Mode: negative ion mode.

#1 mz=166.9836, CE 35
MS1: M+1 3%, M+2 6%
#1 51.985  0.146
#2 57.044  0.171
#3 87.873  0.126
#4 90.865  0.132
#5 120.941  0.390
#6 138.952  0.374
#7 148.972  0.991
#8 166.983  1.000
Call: Reads as inorganic or metal-containing ion. A better scan would help confirm this. Observed at 19.5 min.

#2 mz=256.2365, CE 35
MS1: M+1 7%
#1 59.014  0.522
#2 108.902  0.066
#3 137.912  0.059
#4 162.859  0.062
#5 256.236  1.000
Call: Likely formula C16H32O2 ([M-H]-, ion C16H31O2-). Likely class: Fatty Acyls. What was isolated is the M+1 isotope of that ion. Observed at 19.6 min.

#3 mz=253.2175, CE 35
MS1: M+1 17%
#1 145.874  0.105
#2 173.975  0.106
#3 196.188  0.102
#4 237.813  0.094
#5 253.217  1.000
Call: Tentative composition C16H29O2-. Observed at 19.6 min.

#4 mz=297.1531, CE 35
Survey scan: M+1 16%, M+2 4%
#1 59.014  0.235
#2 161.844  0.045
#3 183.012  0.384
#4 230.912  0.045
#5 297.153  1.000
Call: Tentative composition C16H25O3S-. Observed at 19.5 min.
Peaks: 59.014 C2H3O2- | 183.012 C8H7O3S- | 297.153 C16H25O3S- (precursor)

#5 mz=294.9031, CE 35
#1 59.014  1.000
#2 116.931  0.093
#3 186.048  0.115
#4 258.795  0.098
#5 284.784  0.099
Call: Reads as salt cluster ion (C4H6O8ClK2-). A better scan would help confirm this. Observed at 19.6 min.

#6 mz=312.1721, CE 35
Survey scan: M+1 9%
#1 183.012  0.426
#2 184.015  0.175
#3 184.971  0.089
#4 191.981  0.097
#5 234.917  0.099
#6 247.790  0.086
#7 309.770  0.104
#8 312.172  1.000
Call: Ion formula C17H27O3S-; adduct and structure open. What was isolated is the M+1 isotope of that ion. Observed at 19.6 min.

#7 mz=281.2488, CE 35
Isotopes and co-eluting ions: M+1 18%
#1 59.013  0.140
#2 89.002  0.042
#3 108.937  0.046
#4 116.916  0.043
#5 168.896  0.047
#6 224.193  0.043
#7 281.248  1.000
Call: Tentative composition C18H33O2-. Observed at 19.6 min.

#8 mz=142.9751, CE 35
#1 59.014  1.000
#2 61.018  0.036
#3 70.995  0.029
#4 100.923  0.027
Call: Tentative composition C2H4ClO5-. This ion alone may not settle the call. The spectrum may be mixed. Observed at 19.6 min.

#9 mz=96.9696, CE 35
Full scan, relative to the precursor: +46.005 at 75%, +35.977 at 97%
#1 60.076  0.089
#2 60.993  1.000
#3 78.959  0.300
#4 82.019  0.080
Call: Tentative composition CH2ClO3-. A better scan would help confirm this. Observed at 19.5 min.
Peaks: 60.993 CHO3- (loss of HCl) | 78.959 CClO2- (loss of H2O)

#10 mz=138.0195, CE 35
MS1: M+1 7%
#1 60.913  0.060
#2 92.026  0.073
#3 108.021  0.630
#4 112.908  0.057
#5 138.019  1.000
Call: Likely formula C6H5NO3 ([M-H]-, ion C6H4NO3-). Observed at 19.6 min.

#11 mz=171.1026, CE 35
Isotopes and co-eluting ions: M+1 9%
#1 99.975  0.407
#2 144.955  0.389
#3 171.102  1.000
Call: Tentative composition C9H15O3-. A better scan would help confirm this. Observed at 19.6 min.

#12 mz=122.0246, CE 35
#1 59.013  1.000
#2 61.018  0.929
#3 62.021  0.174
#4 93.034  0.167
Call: Ion formula C6H4NO2-; adduct and structure open. A better scan would help confirm this. Observed at 19.5 min.

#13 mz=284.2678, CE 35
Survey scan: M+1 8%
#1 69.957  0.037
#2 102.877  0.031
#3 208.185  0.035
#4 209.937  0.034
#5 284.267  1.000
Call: Tentative composition C18H35O2-. What was isolated is the M+1 isotope of that ion. Observed at 19.6 min.

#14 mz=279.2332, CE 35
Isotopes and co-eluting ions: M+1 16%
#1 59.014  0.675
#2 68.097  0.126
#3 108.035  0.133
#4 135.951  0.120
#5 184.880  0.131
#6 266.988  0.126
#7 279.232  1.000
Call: Tentative composition C18H31O2-. A better scan would help confirm this. Observed at 19.6 min.
Peaks: 59.014 C2H3O2- | 279.232 C18H31O2- (precursor)

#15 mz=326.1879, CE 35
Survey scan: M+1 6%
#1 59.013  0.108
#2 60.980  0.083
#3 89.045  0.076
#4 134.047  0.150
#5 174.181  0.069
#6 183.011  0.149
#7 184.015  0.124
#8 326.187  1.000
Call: Ion formula C18H29O3S-; adduct and structure open. What was isolated is the M+1 isotope of that ion. Observed at 19.6 min.

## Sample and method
Sample origin: Vibrio cholerae
Mass spectrometer: Thermo Fusion Orbitrap
This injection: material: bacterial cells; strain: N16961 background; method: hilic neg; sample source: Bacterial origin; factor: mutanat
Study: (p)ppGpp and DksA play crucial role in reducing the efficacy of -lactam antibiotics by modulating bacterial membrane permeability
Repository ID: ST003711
